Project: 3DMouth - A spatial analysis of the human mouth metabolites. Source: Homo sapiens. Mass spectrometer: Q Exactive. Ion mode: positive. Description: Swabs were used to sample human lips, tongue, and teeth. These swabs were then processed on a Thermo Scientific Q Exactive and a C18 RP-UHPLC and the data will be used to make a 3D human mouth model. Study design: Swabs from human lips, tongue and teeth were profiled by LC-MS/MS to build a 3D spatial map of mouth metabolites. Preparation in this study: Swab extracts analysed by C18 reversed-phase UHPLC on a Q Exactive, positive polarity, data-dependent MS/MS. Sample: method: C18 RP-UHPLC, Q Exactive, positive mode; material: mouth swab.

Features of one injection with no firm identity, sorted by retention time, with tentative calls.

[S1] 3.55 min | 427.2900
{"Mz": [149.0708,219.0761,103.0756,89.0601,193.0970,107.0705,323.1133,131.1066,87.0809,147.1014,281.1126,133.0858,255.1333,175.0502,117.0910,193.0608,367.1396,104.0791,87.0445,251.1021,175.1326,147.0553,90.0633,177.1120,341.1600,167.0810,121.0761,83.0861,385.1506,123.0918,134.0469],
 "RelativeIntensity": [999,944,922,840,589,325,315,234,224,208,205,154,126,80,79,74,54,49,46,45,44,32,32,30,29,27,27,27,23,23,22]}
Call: Ion formula probably C20H43O9+. Some main peaks are unassigned, so the spectrum may be mixed.

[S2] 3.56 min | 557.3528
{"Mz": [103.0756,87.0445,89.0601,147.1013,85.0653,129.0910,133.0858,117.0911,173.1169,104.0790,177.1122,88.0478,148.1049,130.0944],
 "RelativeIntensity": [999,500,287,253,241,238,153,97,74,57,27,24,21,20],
 "ann": ["C5H11O2+","C4H7O2+","C4H9O2+","C7H15O3+","C5H9O+","C7H13O2+","","C6H13O2+","C9H17O3+","","","","",""]}
Call: [M+H]+ of C26H52O12; best candidate, uncertain: C=CCOCCOCCOCCOCCOCCOCCOCCOCCOCCOCCOCCOC. Class: Organooxygen compounds. Confidence 0.61.
Possible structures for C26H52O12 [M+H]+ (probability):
  C=CCOCCOCCOCCOCCOCCOCCOCCOCCOCCOCCOCCOC, p=0.61
  COCCOCCOCCOCCOCCOCCOCCOCCOCCOCCOC1CCCCO1, p=0.06
  C=COCCCOCCOCCOCCOCCOCCOCCOCCOCCOCCOCCOC, p=0.03
  not listed, p=0.30

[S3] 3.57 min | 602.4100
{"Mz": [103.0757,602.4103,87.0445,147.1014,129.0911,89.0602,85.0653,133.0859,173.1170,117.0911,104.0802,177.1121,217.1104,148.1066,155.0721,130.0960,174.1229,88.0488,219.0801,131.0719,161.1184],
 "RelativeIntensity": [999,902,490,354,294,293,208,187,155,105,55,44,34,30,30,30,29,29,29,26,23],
 "ann": ["C5H11O2+","C28H60NO12+ precursor","C4H7O2+","C7H15O3+","C7H13O2+","C4H9O2+","C5H9O+","","C9H17O3+","C6H13O2+","","C8H17O4+","","","","","","","","",""]}
Call: Ion formula probably C28H60NO12+. Confidence 0.60.
Possible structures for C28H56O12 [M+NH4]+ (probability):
  C=CCOCCOCCOCCOCCOCCOCCOCCOCCOCCOCCOCCOC(C)C, p=0.11
  not listed, p=0.89

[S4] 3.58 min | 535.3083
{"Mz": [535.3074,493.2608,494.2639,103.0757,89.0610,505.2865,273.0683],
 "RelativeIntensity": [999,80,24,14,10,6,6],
 "ann": ["C24H48NaO11+ precursor","C21H42NaO11+","","C5H11O2+","C4H9O2+","",""]}
Call: Ion formula probably C24H48NaO11+. Confidence 0.65.
Possible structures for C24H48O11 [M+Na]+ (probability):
  C=CCOCCOCCOCCOCCOCCOCCOCCOCCOCCOCCOC, p=0.31
  not listed, p=0.69

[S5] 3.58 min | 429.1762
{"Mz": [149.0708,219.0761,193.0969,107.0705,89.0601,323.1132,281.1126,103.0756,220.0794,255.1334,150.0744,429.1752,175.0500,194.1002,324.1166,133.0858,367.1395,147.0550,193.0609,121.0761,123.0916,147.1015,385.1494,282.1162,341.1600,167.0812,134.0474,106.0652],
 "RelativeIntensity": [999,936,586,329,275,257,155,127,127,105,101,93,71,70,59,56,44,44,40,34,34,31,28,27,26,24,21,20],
 "ann": ["C8H9N2O+","","C10H13N2O2+","C4H11O3+","","","C13H17N2O5+","C5H11O2+","","","","C21H25N4O6+ precursor","C9H7N2O2+","","","","C19H19N4O4+","C8H7N2O+","","","","","","","","","",""]}
Call: Ion formula probably C21H25N4O6+. Confidence 0.56.
Possible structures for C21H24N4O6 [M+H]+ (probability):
  Cc1ccc(NC(=O)Nc2ccc(C)c(NC(=O)OCCOCCO)c2)cc1N=C=O (in silico), p=0.14
  not listed, p=0.86

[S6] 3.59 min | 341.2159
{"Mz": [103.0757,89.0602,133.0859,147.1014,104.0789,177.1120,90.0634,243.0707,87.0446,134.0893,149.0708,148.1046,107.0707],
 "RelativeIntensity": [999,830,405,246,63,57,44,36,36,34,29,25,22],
 "ann": ["C5H11O2+","C4H9O2+","","C7H15O3+","","C8H17O4+","","","","","","",""]}
Call: [M+H]+ of C15H32O8; a weak lead is COCCOCCOCCOCCOCCOCCOCCO or something close to it. Class: Organooxygen compounds. Confidence 0.52.
Possible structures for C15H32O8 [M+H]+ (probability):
  COCCOCCOCCOCCOCCOCCOCCO, p=0.50
  not listed, p=0.50

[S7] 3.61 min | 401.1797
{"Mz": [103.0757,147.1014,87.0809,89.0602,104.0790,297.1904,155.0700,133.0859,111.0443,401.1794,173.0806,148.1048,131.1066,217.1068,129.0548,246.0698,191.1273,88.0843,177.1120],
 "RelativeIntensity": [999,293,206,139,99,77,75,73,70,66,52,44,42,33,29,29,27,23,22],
 "ann": ["C5H11O2+","C7H15O3+","C5H11O+","C4H9O2+","","C13H29O7+","","","C6H7O2+","C17H30NaO9+ precursor","","","C7H15O2+","","","","","",""]}
Call: Likely formula C17H30O9 ([M+Na]+, ion C17H30NaO9+). This ion alone may not settle the call. Confidence 0.82.

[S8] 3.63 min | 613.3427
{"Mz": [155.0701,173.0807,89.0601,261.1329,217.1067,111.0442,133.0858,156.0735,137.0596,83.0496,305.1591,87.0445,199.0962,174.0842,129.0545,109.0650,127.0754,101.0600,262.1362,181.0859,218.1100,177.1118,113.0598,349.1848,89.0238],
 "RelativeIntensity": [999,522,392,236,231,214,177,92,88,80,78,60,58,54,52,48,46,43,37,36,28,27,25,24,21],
 "ann": ["","C8H13O4+","C4H9O2+","C12H21O6+","C10H17O5+","C6H7O2+","","","C8H9O2+","C5H7O+","C14H25O7+","C4H7O2+","C10H15O4+","","C6H9O3+","C7H9O+","C7H11O2+","C5H9O2+","","","","","","",""]}
Call: Ion formula probably C28H53O14+. Confidence 0.90.

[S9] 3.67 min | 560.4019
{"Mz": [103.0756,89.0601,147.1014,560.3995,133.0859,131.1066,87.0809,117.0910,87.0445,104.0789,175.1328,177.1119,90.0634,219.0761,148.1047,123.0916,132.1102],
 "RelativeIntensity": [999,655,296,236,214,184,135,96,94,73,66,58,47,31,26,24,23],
 "ann": ["C5H11O2+","C4H9O2+","C7H15O3+","C26H58NO11+ precursor","","C7H15O2+","C5H11O+","C6H13O2+","C4H7O2+","","C9H19O3+","C8H17O4+","","","","",""]}
Call: Ion formula probably C26H58NO11+. Confidence 0.54.

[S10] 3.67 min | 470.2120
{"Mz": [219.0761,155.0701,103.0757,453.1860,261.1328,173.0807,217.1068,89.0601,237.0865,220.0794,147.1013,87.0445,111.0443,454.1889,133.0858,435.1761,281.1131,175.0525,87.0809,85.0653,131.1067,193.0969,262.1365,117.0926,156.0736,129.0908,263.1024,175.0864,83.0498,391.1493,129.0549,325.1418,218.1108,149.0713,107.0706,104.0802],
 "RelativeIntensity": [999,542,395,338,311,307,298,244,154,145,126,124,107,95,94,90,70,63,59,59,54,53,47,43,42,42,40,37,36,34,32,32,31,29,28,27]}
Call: Precursor loses NH3 to 453.1860. Fragments with one fitting formula: 89.0601 C4H9O2+, 87.0445 C4H7O2+. Candidate ion formulas, none certain: C25H32N3O4S+ (96% of fragment height); C21H32N3O9+ (100% of fragment height).

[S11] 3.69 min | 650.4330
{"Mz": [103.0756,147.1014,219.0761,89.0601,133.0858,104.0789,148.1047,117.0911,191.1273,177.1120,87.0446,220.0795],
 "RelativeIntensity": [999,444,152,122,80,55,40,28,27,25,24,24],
 "ann": ["C5H11O2+","C7H15O3+","","C4H9O2+","","","","","","","",""]}
Call: Likely formula C29H60O14 ([M+NH4]+, ion C29H64NO14+). Class: Organooxygen compounds. Confidence 0.84.
Possible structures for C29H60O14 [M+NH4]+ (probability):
  CCOCCOCCOCCOCCOCCOCCOCCOCCOCCOCCOCCOCCOCCOC, p=0.23
  not listed, p=0.77

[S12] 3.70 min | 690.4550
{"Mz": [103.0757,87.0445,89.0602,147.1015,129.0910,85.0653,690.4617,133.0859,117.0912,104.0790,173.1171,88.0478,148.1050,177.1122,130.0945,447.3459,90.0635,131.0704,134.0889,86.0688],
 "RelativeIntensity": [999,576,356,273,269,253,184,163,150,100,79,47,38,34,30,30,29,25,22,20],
 "ann": ["C5H11O2+","C4H7O2+","C4H9O2+","C7H15O3+","C7H13O2+","C5H9O+","C32H68NO14+ precursor","","C6H13O2+","","C9H17O3+","","","","","","","","",""]}
Call: Ion formula probably C32H68NO14+. Confidence 0.52.

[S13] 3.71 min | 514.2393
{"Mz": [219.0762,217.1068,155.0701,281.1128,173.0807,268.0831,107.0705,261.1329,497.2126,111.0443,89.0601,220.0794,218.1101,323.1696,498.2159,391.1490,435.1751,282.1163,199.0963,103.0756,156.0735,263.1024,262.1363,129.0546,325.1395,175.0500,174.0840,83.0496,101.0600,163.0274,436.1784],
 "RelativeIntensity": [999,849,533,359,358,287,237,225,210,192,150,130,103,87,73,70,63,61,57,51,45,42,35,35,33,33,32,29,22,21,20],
 "ann": ["C11H11N2O3+","C10H17O5+","","C13H17N2O5+","C8H13O4+","C12H14NO6+","C4H11O3+","C12H21O6+","C23H33N2O10+","C6H7O2+","C4H9O2+","","","","","","C21H27N2O8+","","C10H15O4+","C5H11O2+","","C13H15N2O4+","","","","","","","","",""]}
Call: Ion formula probably C23H36N3O10+. Confidence 0.53.

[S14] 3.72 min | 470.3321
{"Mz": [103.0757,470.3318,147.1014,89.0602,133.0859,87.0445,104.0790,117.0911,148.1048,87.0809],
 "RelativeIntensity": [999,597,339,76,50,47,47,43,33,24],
 "ann": ["C5H11O2+","C22H48NO9+ precursor","C7H15O3+","C4H9O2+","","C4H7O2+","","C6H13O2+","",""]}
Call: Ion formula probably C22H48NO9+. This ion alone may not settle the call. Confidence 0.71.

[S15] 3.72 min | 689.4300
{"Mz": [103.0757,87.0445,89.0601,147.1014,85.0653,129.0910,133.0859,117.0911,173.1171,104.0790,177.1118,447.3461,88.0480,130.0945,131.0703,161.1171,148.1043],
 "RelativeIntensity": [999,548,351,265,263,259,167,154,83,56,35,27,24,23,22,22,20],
 "ann": ["C5H11O2+","C4H7O2+","C4H9O2+","C7H15O3+","C5H9O+","C7H13O2+","","C6H13O2+","C9H17O3+","","","","","","","",""]}
Call: Ion formula probably C32H65O15+. Confidence 0.86.
